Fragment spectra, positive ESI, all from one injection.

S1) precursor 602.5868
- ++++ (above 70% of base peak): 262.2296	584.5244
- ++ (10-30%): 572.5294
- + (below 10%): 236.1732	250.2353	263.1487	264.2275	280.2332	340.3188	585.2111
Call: Composition C40H76NO2+; not identified further. This scan alone may not settle the call. Much of the strong signal is not assigned to this ion. Elutes at 23.7 min.

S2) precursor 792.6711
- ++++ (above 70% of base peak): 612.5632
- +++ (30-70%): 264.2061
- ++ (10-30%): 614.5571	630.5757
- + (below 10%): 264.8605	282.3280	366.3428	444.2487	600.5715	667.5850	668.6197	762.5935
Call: Likely formula C48H91NO8 ([M+H-H2O]+, ion C48H90NO7+). This scan alone may not settle the call. Elutes at 23.5 min.
Annotated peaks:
630.5757 C45H74O+•
612.5632 C45H72+•
600.5715 C40H74NO2+

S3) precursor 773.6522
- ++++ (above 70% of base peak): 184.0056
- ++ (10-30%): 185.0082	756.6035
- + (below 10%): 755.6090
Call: Ion formula probably C44H90N2O6P+. Elutes at 22.8 min.

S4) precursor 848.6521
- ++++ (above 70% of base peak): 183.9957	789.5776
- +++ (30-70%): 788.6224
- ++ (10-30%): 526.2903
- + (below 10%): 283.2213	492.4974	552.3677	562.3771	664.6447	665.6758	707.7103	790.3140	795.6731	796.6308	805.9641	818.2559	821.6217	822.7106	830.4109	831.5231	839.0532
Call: Likely formula C50H90NO7P ([M+H]+, ion C50H91NO7P+). This scan alone may not settle the call. Elutes at 22.9 min.
Annotated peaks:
789.5776 C47H82O7P+ loss of C3H9N

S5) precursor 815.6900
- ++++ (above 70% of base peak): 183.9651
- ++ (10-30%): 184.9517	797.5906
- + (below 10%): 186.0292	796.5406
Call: Ion formula probably C47H94N2O6P+. What was isolated is the M+2 isotope of that ion. Elutes at 23.6 min.

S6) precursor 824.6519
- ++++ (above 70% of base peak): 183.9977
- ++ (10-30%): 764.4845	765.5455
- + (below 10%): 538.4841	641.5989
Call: Ion formula probably C48H91NO7P+. This scan alone may not settle the call. Much of the strong signal is not assigned to this ion. Elutes at 23.1 min.

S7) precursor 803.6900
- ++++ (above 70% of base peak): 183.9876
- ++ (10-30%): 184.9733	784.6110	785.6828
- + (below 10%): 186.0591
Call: Ion formula probably C46H94N2O6P+. What was isolated is the M+2 isotope of that ion. Elutes at 23.9 min.

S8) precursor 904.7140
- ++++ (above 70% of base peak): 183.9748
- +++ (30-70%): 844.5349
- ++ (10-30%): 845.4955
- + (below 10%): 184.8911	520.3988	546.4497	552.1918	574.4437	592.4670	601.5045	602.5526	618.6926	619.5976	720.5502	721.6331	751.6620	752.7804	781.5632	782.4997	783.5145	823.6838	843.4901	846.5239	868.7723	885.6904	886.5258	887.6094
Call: Ion formula probably C54H99NO7P+. This scan alone may not settle the call. Much of the strong signal is not assigned to this ion. Elutes at 24.0 min.

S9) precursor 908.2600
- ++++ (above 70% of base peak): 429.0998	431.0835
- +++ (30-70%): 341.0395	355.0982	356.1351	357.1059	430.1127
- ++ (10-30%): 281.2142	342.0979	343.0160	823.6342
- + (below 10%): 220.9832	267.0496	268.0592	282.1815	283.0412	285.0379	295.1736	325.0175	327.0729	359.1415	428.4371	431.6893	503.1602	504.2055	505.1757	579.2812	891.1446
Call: Likely siloxane background ion. This scan alone may not settle the call. Elutes at 24.1 min.

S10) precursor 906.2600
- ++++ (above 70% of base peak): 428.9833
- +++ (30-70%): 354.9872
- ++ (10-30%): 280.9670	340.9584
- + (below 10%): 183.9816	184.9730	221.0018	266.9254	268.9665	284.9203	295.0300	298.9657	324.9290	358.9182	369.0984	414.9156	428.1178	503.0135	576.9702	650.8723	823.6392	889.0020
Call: Likely siloxane background ion. This scan alone may not settle the call. Elutes at 24.0 min.

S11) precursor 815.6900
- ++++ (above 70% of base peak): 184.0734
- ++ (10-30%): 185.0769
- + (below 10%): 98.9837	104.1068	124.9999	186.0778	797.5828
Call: Likely the lipid SM 42:2;O2 (C47H93N2O6P, [M+H]+). What was isolated is the M+2 isotope of that ion. Elutes at 23.1 min.

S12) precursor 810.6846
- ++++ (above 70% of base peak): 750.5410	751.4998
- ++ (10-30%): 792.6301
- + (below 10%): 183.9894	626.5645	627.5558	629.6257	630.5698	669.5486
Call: Ion formula probably C48H92NO8+. This scan alone may not settle the call. Much of the strong signal is not assigned to this ion. Elutes at 23.5 min.

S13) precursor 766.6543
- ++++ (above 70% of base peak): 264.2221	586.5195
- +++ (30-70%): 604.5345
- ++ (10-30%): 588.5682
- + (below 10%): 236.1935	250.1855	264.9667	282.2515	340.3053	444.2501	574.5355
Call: Ion formula probably C46H88NO7+. This scan alone may not settle the call. Elutes at 23.5 min.

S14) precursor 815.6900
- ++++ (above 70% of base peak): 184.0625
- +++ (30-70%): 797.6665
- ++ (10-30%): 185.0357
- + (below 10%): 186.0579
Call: Tentatively the lipid SM 42:2;O2 (C47H93N2O6P, [M+H]+). What was isolated is the M+2 isotope of that ion. Elutes at 23.3 min.

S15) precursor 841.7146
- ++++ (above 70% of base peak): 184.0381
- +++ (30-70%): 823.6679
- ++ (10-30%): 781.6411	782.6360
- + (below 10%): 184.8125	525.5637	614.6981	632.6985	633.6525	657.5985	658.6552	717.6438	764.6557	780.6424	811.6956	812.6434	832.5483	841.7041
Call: Ion formula probably C49H98N2O6P+. This scan alone may not settle the call. Elutes at 24.2 min.

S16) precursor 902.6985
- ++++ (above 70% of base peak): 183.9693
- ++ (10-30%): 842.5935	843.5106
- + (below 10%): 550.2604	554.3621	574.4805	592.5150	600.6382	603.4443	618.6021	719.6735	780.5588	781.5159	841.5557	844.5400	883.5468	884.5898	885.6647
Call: Ion formula probably C54H97NO7P+. This scan alone may not settle the call. Much of the strong signal is not assigned to this ion. Elutes at 23.7 min.

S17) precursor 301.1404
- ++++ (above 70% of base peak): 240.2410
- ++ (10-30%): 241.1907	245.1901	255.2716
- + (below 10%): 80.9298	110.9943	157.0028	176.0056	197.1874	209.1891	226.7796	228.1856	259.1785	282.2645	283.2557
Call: Composition C16H22NaO4+; not identified further. This ion alone may not settle the call. Much of the strong signal is not assigned to this ion. Elutes at 24.2 min.

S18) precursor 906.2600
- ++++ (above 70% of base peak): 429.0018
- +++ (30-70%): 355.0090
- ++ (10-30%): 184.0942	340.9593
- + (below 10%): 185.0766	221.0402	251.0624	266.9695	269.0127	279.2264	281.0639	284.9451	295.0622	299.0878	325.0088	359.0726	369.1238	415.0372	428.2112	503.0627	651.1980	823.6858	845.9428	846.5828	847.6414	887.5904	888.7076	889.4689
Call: Likely siloxane background ion. This scan alone may not settle the call. Elutes at 24.2 min.

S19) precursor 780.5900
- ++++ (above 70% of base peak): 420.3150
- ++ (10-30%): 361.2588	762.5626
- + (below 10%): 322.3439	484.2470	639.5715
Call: Tentatively the lipid PE 40:3 (C45H84NO8P, [M+H-H2O]+). This scan alone may not settle the call. Elutes at 23.1 min.

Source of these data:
Organism or sample type: Homo sapiens
Acquired on: LTQ Velos ETD
Study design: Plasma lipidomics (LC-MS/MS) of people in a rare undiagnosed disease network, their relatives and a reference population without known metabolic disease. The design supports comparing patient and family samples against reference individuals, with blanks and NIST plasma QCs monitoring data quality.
Material: blood plasma
Clinical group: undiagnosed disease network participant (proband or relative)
Method: LC-MS/MS lipidomics positive mode
Project: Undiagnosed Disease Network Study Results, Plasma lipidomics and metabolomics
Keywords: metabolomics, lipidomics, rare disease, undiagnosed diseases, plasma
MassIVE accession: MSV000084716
